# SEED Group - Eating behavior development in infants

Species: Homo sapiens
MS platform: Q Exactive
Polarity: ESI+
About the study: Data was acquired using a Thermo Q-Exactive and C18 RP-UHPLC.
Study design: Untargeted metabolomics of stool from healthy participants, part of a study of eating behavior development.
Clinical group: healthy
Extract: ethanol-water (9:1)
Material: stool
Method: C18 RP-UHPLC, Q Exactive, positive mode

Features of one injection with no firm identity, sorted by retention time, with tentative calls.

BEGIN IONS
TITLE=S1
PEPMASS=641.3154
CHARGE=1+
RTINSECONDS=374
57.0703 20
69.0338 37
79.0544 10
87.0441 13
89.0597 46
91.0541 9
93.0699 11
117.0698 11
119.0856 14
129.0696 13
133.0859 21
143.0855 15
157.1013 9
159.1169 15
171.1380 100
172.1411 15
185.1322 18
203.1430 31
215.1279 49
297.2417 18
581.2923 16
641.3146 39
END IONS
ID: Formula candidates: C32H49O13+ 0.55. Under C32H49O13+: peaks explained: 297.2417 C18H33O3+, 215.1279 C11H19O4+, 203.1430 C14H19O+, 185.1322 C14H17+, 171.1380 C10H19O2+, 159.1169 C12H15+, 157.1013 C12H13+, 143.0855 C11H11+, 129.0696 C10H9+, 119.0856 C9H11+, 117.0698 C9H9+, 93.0699 C7H9+, 91.0541 C7H7+, 89.0597 C4H9O2+, 87.0441 C4H7O2+, 79.0544 C6H7+, 69.0338 C4H5O+, 57.0703 C4H9+. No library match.

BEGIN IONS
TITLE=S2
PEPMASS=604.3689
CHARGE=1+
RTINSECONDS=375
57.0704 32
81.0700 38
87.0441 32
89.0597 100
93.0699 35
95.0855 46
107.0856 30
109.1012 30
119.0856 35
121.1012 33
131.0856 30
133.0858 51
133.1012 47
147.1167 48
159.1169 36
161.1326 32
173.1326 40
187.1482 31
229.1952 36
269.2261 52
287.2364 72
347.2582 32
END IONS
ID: Formula candidates: C30H54NO11+ 0.73. Under C30H54NO11+: fragment formulas: 347.2582 C22H35O3+, 287.2364 C20H31O+, 269.2261 C20H29+, 229.1952 C17H25+, 187.1482 C14H19+, 173.1326 C13H17+, 161.1326 C12H17+, 159.1169 C12H15+, 147.1167 C11H15+, 131.0856 C10H11+, 121.1012 C9H13+, 119.0856 C9H11+, 109.1012 C8H13+, 107.0856 C8H11+, 95.0855 C7H11+, 93.0699 C7H9+, 89.0597 C4H9O2+, 87.0441 C4H7O2+, 81.0700 C6H9+, 57.0704 C4H9+. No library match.

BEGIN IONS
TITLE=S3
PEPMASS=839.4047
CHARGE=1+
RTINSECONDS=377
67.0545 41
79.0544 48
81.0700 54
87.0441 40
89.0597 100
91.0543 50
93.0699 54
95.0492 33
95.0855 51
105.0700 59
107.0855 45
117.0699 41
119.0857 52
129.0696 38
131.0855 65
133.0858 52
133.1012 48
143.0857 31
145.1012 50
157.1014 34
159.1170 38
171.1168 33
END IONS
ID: By mass alone: 171.1168 C13H15+, 159.1170 C12H15+, 157.1014 C12H13+, 145.1012 C11H13+, 143.0857 C11H11+, 131.0855 C10H11+, 129.0696 C10H9+, 119.0857 C9H11+, 117.0699 C9H9+, 107.0855 C8H11+, 105.0700 C8H9+, 95.0855 C7H11+, 95.0492 C6H7O+, 93.0699 C7H9+, 91.0543 C7H7+, 89.0597 C4H9O2+, 87.0441 C4H7O2+, 81.0700 C6H9+, 79.0544 C6H7+, 67.0545 C5H7+. Commonly read as 91.0543 (benzyl or tropylium), 89.0597 (polyethylene glycol unit), though other structures fit. Formula: undetermined. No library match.

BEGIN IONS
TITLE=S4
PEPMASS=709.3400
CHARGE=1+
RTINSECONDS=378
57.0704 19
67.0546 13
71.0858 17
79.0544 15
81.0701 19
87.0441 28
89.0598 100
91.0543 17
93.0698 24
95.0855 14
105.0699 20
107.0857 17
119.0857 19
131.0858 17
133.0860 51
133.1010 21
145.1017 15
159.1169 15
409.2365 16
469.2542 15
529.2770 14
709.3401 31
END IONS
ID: Neutral losses: C6H12O6 to 529.2770. By mass alone: 159.1169 C12H15+, 145.1017 C11H13+, 131.0858 C10H11+, 119.0857 C9H11+, 107.0857 C8H11+, 105.0699 C8H9+, 95.0855 C7H11+, 93.0698 C7H9+, 91.0543 C7H7+, 89.0598 C4H9O2+, 87.0441 C4H7O2+, 81.0701 C6H9+, 79.0544 C6H7+, 71.0858 C5H11+, 67.0546 C5H7+, 57.0704 C4H9+. Commonly read as 91.0543 (benzyl or tropylium), 89.0598 (polyethylene glycol unit), though other structures fit. Formula candidates: C29H58O17P+ 0.22. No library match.

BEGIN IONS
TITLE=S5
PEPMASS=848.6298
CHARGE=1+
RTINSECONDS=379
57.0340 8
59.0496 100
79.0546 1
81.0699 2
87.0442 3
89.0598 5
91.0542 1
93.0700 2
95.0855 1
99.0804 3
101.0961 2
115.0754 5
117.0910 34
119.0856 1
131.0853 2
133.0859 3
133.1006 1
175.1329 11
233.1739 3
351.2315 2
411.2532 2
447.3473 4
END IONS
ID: Likely CC(O)COC(C)COC(C)COC(C)COC(C)COC(C)COC(C)COC(C)COC(C)COC(C)COC(C)COC(C)COC(C)COC(C)CO (C42H86O15, [M+NH4]+). Likely class: Organooxygen compounds. Estimated probability 0.78.
Chance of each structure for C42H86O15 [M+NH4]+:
CC(O)COC(C)COC(C)COC(C)COC(C)COC(C)COC(C)COC(C)COC(C)COC(C)COC(C)COC(C)COC(C)COC(C)CO (78%)
not listed (22%)
Annotated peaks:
m/z 57.0340 C3H5O+
m/z 59.0496 C3H7O+
m/z 89.0598 C4H9O2+
m/z 115.0754 C6H11O2+
m/z 117.0910 C6H13O2+
m/z 175.1329 C9H19O3+

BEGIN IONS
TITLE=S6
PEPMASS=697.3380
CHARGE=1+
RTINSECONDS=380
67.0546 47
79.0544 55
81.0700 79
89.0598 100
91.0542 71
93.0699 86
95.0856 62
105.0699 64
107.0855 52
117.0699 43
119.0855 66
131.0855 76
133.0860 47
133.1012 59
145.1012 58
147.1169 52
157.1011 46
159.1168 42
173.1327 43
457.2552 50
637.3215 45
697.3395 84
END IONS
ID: By mass alone: 173.1327 C13H17+, 159.1168 C12H15+, 157.1011 C12H13+, 147.1169 C11H15+, 145.1012 C11H13+, 131.0855 C10H11+, 119.0855 C9H11+, 117.0699 C9H9+, 107.0855 C8H11+, 105.0699 C8H9+, 95.0856 C7H11+, 93.0699 C7H9+, 91.0542 C7H7+, 89.0598 C4H9O2+, 81.0700 C6H9+, 79.0544 C6H7+, 67.0546 C5H7+. Commonly read as 91.0542 (benzyl or tropylium), 89.0598 (polyethylene glycol unit), though other structures fit. Formula: undetermined. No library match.

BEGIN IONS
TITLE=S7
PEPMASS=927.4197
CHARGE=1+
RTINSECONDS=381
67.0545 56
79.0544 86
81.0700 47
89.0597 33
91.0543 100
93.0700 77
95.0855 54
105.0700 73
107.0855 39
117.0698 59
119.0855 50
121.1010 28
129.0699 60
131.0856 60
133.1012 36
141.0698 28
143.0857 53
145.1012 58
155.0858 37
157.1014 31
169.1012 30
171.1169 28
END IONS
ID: By mass alone: 171.1169 C13H15+, 169.1012 C13H13+, 157.1014 C12H13+, 155.0858 C12H11+, 145.1012 C11H13+, 143.0857 C11H11+, 141.0698 C11H9+, 131.0856 C10H11+, 129.0699 C10H9+, 121.1010 C9H13+, 119.0855 C9H11+, 117.0698 C9H9+, 107.0855 C8H11+, 105.0700 C8H9+, 95.0855 C7H11+, 93.0700 C7H9+, 91.0543 C7H7+, 89.0597 C4H9O2+, 81.0700 C6H9+, 79.0544 C6H7+, 67.0545 C5H7+. Commonly read as 91.0543 (benzyl or tropylium), 89.0597 (polyethylene glycol unit), though other structures fit. Formula: undetermined. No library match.

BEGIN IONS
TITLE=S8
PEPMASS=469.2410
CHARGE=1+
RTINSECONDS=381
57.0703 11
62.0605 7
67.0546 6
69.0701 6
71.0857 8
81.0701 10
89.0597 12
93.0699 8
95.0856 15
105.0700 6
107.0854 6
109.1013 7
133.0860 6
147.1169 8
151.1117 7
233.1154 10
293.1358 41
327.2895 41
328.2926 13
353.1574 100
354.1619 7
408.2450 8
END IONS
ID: Likely formula C22H38O9 ([M+Na]+, ion C22H38NaO9+). Estimated probability 0.89.
Annotated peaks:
m/z 57.0703 C4H9+
m/z 67.0546 C5H7+
m/z 69.0701 C5H9+
m/z 71.0857 C5H11+
m/z 81.0701 C6H9+
m/z 89.0597 C4H9O2+
m/z 93.0699 C7H9+
m/z 95.0856 C7H11+
m/z 105.0700 C8H9+
m/z 107.0854 C8H11+
m/z 109.1013 C8H13+
m/z 147.1169 C11H15+
m/z 151.1117 C10H15O+
m/z 233.1154 C12H18NaO3+
m/z 293.1358 C14H22NaO5+ (C8H16O4 lost)
m/z 353.1574 C16H26NaO7+ (C6H12O2 lost)

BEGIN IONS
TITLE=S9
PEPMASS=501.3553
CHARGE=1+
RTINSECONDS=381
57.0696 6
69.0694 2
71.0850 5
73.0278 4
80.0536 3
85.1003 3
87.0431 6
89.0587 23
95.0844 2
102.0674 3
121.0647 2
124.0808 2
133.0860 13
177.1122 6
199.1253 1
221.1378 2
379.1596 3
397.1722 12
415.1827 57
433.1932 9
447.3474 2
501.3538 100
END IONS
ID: Composition C29H50NaO5+; not identified further. Another ion of the same compound would help confirm this.

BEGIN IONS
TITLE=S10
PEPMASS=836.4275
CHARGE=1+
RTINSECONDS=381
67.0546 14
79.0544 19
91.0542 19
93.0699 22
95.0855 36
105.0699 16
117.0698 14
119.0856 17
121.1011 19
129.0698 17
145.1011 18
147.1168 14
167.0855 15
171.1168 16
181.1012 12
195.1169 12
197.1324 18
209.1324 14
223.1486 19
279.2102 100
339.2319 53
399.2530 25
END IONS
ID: By mass alone: 171.1168 C13H15+, 147.1168 C11H15+, 145.1011 C11H13+, 129.0698 C10H9+, 121.1011 C9H13+, 119.0856 C9H11+, 117.0698 C9H9+, 105.0699 C8H9+, 95.0855 C7H11+, 93.0699 C7H9+, 91.0542 C7H7+, 79.0544 C6H7+, 67.0546 C5H7+. Commonly read as 91.0542 (benzyl or tropylium), though other structures fit. Formula: undetermined. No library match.

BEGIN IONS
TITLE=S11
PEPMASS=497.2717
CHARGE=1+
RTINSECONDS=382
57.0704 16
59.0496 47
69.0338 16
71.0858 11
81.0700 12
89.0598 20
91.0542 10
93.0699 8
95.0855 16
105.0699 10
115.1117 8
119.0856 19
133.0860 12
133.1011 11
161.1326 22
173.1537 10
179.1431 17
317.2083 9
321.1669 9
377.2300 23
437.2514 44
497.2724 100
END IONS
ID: Likely formula C24H42O9 ([M+Na]+, ion C24H42NaO9+). A better scan would help confirm this. Estimated probability 0.75.
Annotated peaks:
m/z 57.0704 C4H9+
m/z 59.0496 C3H7O+
m/z 69.0338 C4H5O+
m/z 71.0858 C5H11+
m/z 81.0700 C6H9+
m/z 89.0598 C4H9O2+
m/z 91.0542 C7H7+
m/z 93.0699 C7H9+
m/z 95.0855 C7H11+
m/z 105.0699 C8H9+
m/z 115.1117 C7H15O+
m/z 119.0856 C9H11+
m/z 161.1326 C12H17+
m/z 173.1537 C10H21O2+
m/z 179.1431 C12H19O+
m/z 317.2083 C18H30NaO3+ (C6H12O6 lost)
m/z 321.1669 C16H26NaO5+ (C8H16O4 lost)
m/z 377.2300 C20H34NaO5+ (C4H8O4 lost)
m/z 437.2514 C22H38NaO7+ (C2H4O2 lost)
m/z 497.2724 C24H42NaO9+ (precursor)

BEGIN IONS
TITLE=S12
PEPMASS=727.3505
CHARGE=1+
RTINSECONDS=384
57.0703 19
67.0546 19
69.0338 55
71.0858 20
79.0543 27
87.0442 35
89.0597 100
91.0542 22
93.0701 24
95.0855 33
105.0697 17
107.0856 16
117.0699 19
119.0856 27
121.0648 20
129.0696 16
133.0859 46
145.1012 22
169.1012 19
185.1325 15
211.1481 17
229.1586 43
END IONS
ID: By mass alone: 169.1012 C13H13+, 145.1012 C11H13+, 129.0696 C10H9+, 121.0648 C8H9O+, 119.0856 C9H11+, 117.0699 C9H9+, 107.0856 C8H11+, 105.0697 C8H9+, 95.0855 C7H11+, 93.0701 C7H9+, 91.0542 C7H7+, 89.0597 C4H9O2+, 87.0442 C4H7O2+, 79.0543 C6H7+, 71.0858 C5H11+, 69.0338 C4H5O+, 67.0546 C5H7+, 57.0703 C4H9+. Commonly read as 91.0542 (benzyl or tropylium), 89.0597 (polyethylene glycol unit), though other structures fit. Formula candidates: C36H55O15+ 0.16; C31H55N2O17+ 0.14; C34H56NaO15+ 0.09. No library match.

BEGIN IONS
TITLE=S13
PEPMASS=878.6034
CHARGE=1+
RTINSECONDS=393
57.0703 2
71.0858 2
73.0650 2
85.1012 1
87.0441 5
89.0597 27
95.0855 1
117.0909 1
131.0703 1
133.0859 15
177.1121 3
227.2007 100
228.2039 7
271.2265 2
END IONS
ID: [M+NH4]+ of C42H84O17; probably CCCCCCCCCCCC(=O)OCCOCCOCCOCCOCCOCCOCCOCCOCCOCCOCCOCCOCCOCCOCCO or a near isomer. Likely class: Fatty Acyls. Estimated probability 0.75.
Chance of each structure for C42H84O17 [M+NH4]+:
CCCCCCCCCCCC(=O)OCCOCCOCCOCCOCCOCCOCCOCCOCCOCCOCCOCCOCCOCCOCCO (75%)
not listed (25%)
Annotated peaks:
m/z 87.0441 C4H7O2+
m/z 89.0597 C4H9O2+
m/z 227.2007 C14H27O2+

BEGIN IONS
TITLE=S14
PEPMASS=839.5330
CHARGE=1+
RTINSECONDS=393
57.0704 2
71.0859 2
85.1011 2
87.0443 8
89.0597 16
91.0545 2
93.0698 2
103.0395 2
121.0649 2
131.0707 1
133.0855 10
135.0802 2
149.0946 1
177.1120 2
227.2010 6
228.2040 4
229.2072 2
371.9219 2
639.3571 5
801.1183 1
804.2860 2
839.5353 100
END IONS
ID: Tentative composition C40H80NaO16+. Estimated probability 0.71.
Chance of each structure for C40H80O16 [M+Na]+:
CCCCCCCCCCCC(=O)OCCOCCOCCOCCOCCOCCOCCOCCOCCOCCOCCOCCOCCOCCO (49%)
not listed (51%)
Annotated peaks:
m/z 57.0704 C4H9+
m/z 71.0859 C5H11+
m/z 85.1011 C6H13+
m/z 87.0443 C4H7O2+
m/z 89.0597 C4H9O2+
m/z 91.0545 C7H7+
m/z 93.0698 C7H9+
m/z 103.0395 C4H7O3+
m/z 121.0649 C8H9O+
m/z 131.0707 C6H11O3+
m/z 135.0802 C9H11O+
m/z 149.0946 C8H14NaO+
m/z 177.1120 C8H17O4+
m/z 227.2010 C14H27O2+
m/z 639.3571 C28H56NaO14+
m/z 839.5353 C40H80NaO16+ (precursor)

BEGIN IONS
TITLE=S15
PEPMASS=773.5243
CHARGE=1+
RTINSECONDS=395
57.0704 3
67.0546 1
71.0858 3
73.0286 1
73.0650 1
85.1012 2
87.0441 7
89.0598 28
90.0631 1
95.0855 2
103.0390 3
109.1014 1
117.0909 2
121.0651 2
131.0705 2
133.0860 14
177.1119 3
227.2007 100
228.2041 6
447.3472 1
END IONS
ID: [M+H]+ of C38H76O15; probably CCCCCCCCCCCC(=O)OCCOCCOCCOCCOCCOCCOCCOCCOCCOCCOCCOCCOCCO or a near isomer. Estimated probability 0.73.
Chance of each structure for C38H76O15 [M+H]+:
CCCCCCCCCCCC(=O)OCCOCCOCCOCCOCCOCCOCCOCCOCCOCCOCCOCCOCCO (73%)
not listed (27%)
Annotated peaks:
m/z 87.0441 C4H7O2+
m/z 89.0598 C4H9O2+
m/z 227.2007 C14H27O2+
